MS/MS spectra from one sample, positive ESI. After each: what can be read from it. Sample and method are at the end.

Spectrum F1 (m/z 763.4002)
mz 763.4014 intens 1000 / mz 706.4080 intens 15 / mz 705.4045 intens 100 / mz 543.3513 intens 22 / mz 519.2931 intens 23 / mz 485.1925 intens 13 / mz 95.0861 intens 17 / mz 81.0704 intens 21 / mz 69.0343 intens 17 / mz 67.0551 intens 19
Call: By mass alone: 81.0704 C6H9+, 69.0343 C4H5O+, 67.0551 C5H7+. CE 27.5.

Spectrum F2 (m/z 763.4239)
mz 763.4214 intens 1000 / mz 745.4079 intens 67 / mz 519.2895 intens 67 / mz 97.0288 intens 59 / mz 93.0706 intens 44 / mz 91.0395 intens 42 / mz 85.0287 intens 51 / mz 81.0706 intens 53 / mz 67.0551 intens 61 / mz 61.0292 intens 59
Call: By mass alone: 97.0288 C5H5O2+, 67.0551 C5H7+, 61.0292 C2H5O2+. CE 27.5.

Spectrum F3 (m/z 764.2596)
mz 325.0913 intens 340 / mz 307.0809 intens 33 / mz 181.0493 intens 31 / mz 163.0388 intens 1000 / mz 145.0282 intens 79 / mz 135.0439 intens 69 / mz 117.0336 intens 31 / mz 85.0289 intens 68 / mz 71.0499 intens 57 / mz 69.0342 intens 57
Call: Likely formula C32H42O20 ([M+NH4]+, ion C32H46NO20+). CE 27.5.

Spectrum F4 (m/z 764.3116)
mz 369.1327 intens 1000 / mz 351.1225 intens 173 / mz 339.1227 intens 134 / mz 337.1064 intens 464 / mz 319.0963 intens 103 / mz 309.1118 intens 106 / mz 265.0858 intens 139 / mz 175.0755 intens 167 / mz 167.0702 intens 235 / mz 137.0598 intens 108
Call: Assigned ions: 369.1327 C21H21O6+, 337.1064 C20H17O5+. Likely formula C37H46O16 ([M+NH4]+, ion C37H50NO16+). CE 27.5.

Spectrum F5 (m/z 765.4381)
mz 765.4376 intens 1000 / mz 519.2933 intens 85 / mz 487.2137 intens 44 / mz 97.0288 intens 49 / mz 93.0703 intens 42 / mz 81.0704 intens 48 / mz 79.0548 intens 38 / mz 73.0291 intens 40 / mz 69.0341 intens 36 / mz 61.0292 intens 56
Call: Fragment formulas: 519.2933 C27H44NaO8+, 97.0288 C5H5O2+, 61.0292 C2H5O2+. Likely formula C39H66O13 ([M+Na]+, ion C39H66NaO13+). CE 27.5.

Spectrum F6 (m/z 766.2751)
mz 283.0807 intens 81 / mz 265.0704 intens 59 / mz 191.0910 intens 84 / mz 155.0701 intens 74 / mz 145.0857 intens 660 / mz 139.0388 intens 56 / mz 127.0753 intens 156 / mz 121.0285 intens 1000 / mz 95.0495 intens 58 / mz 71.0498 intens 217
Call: By mass alone: 95.0495 C6H7O+, 71.0498 C4H7O+. CE 27.5.

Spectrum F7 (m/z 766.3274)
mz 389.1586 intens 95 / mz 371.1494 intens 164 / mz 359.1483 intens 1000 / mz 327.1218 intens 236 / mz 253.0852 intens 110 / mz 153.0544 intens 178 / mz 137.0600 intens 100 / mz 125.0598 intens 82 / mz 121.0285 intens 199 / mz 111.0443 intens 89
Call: Likely formula C37H48O16 ([M+NH4]+, ion C37H52NO16+). Likely class: 2-arylbenzofuran flavonoids. CE 27.5.

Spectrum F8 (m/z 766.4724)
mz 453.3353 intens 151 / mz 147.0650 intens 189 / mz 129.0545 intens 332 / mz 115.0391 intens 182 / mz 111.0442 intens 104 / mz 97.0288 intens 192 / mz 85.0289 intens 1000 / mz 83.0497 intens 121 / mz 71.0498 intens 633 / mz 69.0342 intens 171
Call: Tentatively CC1OC(OC2C(OC3CCC4(C)C(CCC5(C)C4CC=C4C6CC(C)(C)CCC6(C(=O)O)CCC45C)C3(C)C=O)OCC(O)C2O)C(O)C(O)C1O or a related isomer (C41H64O12, [M+NH4]+). Likely class: Prenol lipids. CE 27.5.

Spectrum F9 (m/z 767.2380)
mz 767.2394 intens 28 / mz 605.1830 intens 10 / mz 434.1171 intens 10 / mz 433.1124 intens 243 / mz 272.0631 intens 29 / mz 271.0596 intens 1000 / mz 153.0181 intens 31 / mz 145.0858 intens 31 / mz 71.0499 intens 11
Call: Assigned ions: 433.1124 C21H21O10+, 271.0596 C15H11O5+. Likely formula C35H42O19 ([M+H]+, ion C35H43O19+). CE 27.5.

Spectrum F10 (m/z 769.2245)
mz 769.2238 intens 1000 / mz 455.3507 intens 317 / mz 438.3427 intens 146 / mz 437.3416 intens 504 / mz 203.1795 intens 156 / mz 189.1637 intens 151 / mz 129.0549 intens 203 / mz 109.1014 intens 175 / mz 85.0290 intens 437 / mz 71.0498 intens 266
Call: By mass alone: 129.0549 C6H9O3+, 85.0290 C4H5O2+, 71.0498 C4H7O+. CE 27.5.

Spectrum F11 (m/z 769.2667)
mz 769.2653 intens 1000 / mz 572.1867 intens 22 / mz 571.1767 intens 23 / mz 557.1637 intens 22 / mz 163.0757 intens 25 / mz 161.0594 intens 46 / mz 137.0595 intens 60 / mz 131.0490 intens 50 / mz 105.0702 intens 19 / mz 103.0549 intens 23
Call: By mass alone: 105.0702 C8H9+, 103.0549 C8H7+. CE 27.5.

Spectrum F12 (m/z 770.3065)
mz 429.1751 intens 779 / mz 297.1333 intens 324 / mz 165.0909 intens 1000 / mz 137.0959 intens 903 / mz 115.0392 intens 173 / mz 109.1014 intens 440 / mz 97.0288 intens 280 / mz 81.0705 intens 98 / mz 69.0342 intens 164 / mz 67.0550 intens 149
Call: By mass alone: 115.0392 C5H7O3+, 109.1014 C8H13+, 97.0288 C5H5O2+. CE 27.5.

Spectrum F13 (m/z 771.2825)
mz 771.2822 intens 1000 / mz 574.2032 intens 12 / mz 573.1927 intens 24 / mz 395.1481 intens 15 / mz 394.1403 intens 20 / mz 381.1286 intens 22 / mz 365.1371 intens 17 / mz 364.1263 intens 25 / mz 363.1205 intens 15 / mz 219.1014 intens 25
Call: Tentatively COc1cc(C(O)C(CO)Oc2c(OC)cc(C3Oc4c(OC)cc(CCCO)cc4C3COC3OC(CO)C(O)C(O)C3O)cc2OC)ccc1O or a related isomer (C37H48O16, [M+Na]+). CE 27.5.
Candidates for C37H48O16 [M+Na]+, with the chance of each: COc1cc(C(O)C(CO)Oc2c(OC)cc(C3Oc4c(OC)cc(CCCO)cc4C3COC3OC(CO)C(O)C(O)C3O)cc2OC)ccc1O: 0.18 | something else: 0.82

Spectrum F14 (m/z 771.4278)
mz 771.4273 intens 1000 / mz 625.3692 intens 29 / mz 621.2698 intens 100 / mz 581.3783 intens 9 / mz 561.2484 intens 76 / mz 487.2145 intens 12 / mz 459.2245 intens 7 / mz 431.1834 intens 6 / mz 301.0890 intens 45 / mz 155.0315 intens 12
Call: Fragment formulas: 625.3692 C35H54NaO8+, 301.0890 C11H18NaO8+. Tentative composition C41H64NaO12+. CE 27.5.

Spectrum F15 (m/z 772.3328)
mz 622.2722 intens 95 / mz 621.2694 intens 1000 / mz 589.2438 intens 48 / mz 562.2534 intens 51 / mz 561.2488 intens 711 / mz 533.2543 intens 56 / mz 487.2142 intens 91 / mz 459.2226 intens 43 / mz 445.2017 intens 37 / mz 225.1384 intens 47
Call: Fragments: 621.2694 C36H37N4O6+, 589.2438 C35H33N4O5+, 459.2226 C23H31N4O6+, 225.1384 C15H17N2+. Tentative composition C44H46N5O8+. CE 27.5.

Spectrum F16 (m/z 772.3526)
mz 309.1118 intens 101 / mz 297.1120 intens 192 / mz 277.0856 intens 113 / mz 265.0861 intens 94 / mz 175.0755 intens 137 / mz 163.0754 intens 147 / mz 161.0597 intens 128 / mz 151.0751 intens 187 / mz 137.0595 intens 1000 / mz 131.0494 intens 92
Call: Tentatively COc1cc(C(O)C(CO)Oc2ccc(CC(CO)C(CO)Cc3ccc(OC(CO)C(O)c4ccc(O)c(OC)c4)c(OC)c3)cc2OC)ccc1O or a related isomer (C40H50O14, [M+NH4]+). CE 27.5.
Candidates for C40H50O14 [M+NH4]+, with the chance of each: COc1cc(C(O)C(CO)Oc2ccc(CC(CO)C(CO)Cc3ccc(OC(CO)C(O)c4ccc(O)c(OC)c4)c(OC)c3)cc2OC)ccc1O: 0.13 | something else: 0.87

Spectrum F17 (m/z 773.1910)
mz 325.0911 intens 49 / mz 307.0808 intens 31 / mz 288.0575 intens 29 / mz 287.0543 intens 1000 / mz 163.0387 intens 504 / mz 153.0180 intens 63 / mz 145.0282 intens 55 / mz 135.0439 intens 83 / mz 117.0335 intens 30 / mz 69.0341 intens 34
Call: Tentatively O=C(C=Cc1ccc(O)c(O)c1)OCC1OC(Oc2c(-c3ccc(O)cc3)oc3cc(OC4OC(CO)C(O)C(O)C4O)cc(O)c3c2=O)C(O)C(O)C1O or a related isomer (C36H36O19, [M+H]+). Likely class: Flavonoids. CE 27.5.
Candidates for C36H36O19 [M+H]+, with the chance of each: O=C(C=Cc1ccc(O)c(O)c1)OCC1OC(Oc2c(-c3ccc(O)cc3)oc3cc(OC4OC(CO)C(O)C(O)C4O)cc(O)c3c2=O)C(O)C(O)C1O: 0.09 | O=C(C=Cc1ccc(O)c(O)c1)OCC1OC(Oc2cc(O)c3c(=O)c(OC4OC(CO)C(O)C(O)C4O)c(-c4ccc(O)cc4)oc3c2)C(O)C(O)C1O (in silico): 0.03 | something else: 0.88

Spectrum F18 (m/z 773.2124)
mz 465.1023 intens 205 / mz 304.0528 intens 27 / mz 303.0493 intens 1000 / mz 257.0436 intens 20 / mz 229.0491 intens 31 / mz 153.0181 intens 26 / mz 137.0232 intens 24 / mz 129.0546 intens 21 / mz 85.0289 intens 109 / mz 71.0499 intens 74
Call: Likely formula C33H40O21 ([M+H]+, ion C33H41O21+). Likely class: Flavonoids. CE 27.5.
Candidates for C33H40O21 [M+H]+, with the chance of each: CC1OC(OC2C(Oc3c(-c4ccc(O)c(O)c4)oc4cc(OC5OC(CO)C(O)C(O)C5O)cc(O)c4c3=O)OC(CO)C(O)C2O)C(O)C(O)C1O: 0.08 | CC1OC(OCC2OC(Oc3c(-c4ccc(O)cc4)oc4cc(O)c(OC5OC(CO)C(O)C(O)C5O)c(O)c4c3=O)C(O)C(O)C2O)C(O)C(O)C1O: 0.04 | CC1OC(OCC2OC(Oc3cc(O)c4c(=O)c(OC5OC(CO)C(O)C(O)C5O)c(-c5ccc(O)c(O)c5)oc4c3)C(O)C(O)C2O)C(O)C(O)C1O: 0.03 | something else: 0.85

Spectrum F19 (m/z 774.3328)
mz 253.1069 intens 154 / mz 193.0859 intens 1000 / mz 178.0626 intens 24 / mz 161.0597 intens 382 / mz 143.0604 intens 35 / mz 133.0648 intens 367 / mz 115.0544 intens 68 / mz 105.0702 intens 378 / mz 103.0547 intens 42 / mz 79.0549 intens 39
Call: By mass alone: 115.0544 C9H7+, 105.0702 C8H9+. CE 27.5.

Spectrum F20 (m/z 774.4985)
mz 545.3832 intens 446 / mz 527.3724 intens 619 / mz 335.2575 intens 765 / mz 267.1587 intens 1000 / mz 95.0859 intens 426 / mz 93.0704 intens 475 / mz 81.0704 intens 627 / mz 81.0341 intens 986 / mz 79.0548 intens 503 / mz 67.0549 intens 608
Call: By mass alone: 81.0704 C6H9+, 81.0341 C5H5O+, 67.0549 C5H7+. CE 27.5.

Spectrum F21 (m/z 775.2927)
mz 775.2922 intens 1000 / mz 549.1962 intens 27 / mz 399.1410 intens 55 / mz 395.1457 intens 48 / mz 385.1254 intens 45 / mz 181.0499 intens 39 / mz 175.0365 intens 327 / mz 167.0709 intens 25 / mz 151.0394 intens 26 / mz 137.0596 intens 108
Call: Fragments: 399.1410 C20H24NaO7+, 395.1457 C21H24NaO6+, 385.1254 C19H22NaO7+, 181.0499 C9H9O4+, 175.0365 C8H8NaO3+, 137.0596 C8H9O2+. Likely formula C40H48O14 ([M+Na]+, ion C40H48NaO14+). CE 27.5.
Candidates for C40H48O14 [M+Na]+, with the chance of each: COc1cc(C(O)C(CO)Oc2ccc(C(O)C(CO)Oc3ccc(C4Oc5c(OC)cc(CCCO)cc5C4CO)cc3OC)cc2OC)ccc1O (in silico): 0.16 | something else: 0.84

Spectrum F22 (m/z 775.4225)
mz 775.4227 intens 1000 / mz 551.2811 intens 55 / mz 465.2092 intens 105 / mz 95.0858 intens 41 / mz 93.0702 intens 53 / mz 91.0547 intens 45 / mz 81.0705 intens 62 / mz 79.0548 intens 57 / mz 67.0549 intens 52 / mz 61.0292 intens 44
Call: Fragments: 465.2092 C22H34NaO9+, 81.0705 C6H9+. Likely formula C40H64O13 ([M+Na]+, ion C40H64NaO13+). CE 27.5.

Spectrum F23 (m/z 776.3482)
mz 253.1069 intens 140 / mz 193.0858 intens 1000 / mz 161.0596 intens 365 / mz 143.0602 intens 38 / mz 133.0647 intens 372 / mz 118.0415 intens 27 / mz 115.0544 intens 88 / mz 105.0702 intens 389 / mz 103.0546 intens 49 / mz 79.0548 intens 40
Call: By mass alone: 115.0544 C9H7+, 105.0702 C8H9+. CE 27.5.

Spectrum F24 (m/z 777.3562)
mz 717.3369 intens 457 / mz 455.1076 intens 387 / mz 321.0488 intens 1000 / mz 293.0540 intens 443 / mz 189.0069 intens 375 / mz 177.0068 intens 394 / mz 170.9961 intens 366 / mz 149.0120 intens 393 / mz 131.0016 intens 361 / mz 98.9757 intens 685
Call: Neutral losses: C2H4O2 to 717.3369. CE 27.5.

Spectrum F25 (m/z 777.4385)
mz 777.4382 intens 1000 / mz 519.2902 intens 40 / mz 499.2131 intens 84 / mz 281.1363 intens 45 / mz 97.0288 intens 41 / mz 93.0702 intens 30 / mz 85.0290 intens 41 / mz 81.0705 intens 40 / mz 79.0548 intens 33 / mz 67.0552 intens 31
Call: By mass alone: 97.0288 C5H5O2+, 85.0290 C4H5O2+, 81.0705 C6H9+. CE 27.5.

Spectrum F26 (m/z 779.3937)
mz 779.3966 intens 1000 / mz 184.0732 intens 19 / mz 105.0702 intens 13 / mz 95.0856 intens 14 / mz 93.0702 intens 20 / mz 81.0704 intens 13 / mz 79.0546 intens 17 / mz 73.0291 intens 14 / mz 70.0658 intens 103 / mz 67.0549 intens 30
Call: By mass alone: 93.0702 C7H9+, 70.0658 C4H8N+, 67.0549 C5H7+. Possible markers: 70.0658 (proline immonium). CE 27.5.

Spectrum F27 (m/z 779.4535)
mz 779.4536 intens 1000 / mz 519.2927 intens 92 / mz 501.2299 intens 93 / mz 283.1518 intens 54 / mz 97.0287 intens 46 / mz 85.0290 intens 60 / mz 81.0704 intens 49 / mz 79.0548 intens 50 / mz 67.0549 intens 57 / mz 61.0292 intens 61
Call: Likely formula C40H68O13 ([M+Na]+, ion C40H68NaO13+). CE 27.5.

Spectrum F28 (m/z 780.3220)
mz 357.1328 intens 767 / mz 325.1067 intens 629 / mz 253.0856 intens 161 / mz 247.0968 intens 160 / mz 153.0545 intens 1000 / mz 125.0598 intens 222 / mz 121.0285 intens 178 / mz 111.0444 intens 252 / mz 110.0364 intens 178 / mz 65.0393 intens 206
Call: By mass alone: 125.0598 C7H9O2+, 111.0444 C6H7O2+, 65.0393 C5H5+. CE 27.5.

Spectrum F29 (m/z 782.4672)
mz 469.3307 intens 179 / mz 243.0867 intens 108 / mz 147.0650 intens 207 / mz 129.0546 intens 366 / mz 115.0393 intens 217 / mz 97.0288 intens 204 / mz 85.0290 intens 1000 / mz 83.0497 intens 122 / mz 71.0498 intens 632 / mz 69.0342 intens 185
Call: Tentatively CC1OC(OC2C(OC3CCC4(C)C(CCC5(C)C4CC=C4C6CC(C)(C(=O)O)CCC6(C(=O)O)CCC45C)C3(C)C)OCC(O)C2O)C(O)C(O)C1O or a related isomer (C41H64O13, [M+NH4]+). CE 27.5.

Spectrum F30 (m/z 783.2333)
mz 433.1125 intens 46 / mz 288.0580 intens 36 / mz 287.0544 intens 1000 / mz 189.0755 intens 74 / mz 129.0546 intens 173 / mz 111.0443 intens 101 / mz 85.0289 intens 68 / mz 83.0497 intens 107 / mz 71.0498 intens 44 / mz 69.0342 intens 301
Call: Tentatively CC(=O)OC1C(C)OC(OCC2OC(Oc3c(-c4ccc(O)cc4)oc4cc(O)cc(O)c4c3=O)C(O)C(O)C2O)C(O)C1OC1OC(C)C(O)C(O)C1O or a related isomer (C35H42O20, [M+H]+). Likely class: Flavonoids. CE 27.5.

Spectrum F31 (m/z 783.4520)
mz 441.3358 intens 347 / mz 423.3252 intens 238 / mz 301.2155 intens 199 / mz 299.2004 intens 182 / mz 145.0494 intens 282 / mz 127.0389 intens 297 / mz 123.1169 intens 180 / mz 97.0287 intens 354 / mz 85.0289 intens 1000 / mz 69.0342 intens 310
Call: Likely formula C41H66O14 ([M+H]+, ion C41H67O14+). CE 27.5.

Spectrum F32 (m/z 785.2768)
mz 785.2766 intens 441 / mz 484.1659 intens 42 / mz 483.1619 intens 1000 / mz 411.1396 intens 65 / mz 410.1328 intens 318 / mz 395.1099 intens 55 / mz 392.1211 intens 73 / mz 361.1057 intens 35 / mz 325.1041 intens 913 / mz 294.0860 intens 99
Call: Likely formula C41H46O14 ([M+Na]+, ion C41H46NaO14+). CE 27.5.

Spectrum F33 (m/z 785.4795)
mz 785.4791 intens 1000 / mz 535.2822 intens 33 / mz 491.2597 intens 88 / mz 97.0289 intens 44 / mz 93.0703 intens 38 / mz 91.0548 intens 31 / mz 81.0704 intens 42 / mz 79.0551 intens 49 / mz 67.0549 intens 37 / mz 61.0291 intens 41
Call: By mass alone: 97.0289 C5H5O2+, 81.0704 C6H9+, 79.0551 C6H7+. CE 27.5.

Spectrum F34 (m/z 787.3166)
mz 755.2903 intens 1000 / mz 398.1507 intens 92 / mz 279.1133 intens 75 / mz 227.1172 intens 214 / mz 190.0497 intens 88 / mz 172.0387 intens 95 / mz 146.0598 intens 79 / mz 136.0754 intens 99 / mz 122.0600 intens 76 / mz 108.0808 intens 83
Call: Neutral losses: CH4O to 755.2903. By mass alone: 122.0600 C7H8NO+, 108.0808 C7H10N+. CE 27.5.

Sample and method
Source given for the study: Clematis chinensis
MS platform: Q Exactive
Title: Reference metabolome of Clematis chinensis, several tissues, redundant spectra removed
